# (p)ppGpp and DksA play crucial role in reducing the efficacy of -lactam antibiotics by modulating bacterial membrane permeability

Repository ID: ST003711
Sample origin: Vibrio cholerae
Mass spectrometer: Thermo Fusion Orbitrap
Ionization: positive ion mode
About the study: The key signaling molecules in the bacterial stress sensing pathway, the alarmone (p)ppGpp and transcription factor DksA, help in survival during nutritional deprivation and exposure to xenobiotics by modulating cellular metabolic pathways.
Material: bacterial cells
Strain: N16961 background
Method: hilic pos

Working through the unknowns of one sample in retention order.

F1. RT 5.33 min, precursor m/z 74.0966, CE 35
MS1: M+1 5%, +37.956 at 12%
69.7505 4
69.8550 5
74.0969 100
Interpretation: The ion is C4H12N+. This scan alone may not settle the call.

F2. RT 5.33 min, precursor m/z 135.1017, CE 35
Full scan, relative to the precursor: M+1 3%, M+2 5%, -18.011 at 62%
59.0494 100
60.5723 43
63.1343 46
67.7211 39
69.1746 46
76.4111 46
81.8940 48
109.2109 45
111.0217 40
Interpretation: Likely formula C6H14O3 ([M+H]+, ion C6H15O3+). Some main peaks are unassigned, so the spectrum may be mixed.

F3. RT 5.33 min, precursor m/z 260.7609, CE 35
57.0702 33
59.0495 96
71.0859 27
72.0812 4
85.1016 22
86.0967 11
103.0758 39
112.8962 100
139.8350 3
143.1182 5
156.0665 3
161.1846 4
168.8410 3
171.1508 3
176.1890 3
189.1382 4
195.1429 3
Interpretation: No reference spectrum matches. No confident formula. The spectrum may be mixed.

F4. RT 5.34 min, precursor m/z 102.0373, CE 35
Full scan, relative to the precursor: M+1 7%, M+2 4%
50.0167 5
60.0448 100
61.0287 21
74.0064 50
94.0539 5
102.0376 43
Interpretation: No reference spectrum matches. No confident formula. Neutral losses: C2H4 to 74.0064.

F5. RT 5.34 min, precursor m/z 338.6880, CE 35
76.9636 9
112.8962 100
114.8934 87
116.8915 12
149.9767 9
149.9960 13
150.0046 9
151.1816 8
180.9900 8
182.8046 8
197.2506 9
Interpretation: Likely inorganic or metal-containing ion. This scan alone may not settle the call. Confidence 0.78.

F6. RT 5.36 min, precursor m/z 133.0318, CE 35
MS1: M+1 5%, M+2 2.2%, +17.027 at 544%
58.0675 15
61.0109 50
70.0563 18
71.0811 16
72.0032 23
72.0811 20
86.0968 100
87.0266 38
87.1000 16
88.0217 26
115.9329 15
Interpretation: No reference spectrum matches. No confident formula. Neutral losses: CH2O2 to 87.0266.

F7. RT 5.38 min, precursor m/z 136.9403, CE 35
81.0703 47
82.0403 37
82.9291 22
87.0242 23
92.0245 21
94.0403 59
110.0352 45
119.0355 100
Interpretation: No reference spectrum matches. No confident formula. The spectrum may be mixed.

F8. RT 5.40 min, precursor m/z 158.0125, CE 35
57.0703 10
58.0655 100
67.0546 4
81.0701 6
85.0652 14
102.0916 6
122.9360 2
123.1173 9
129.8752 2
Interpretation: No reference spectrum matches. No confident formula. The spectrum may be mixed.
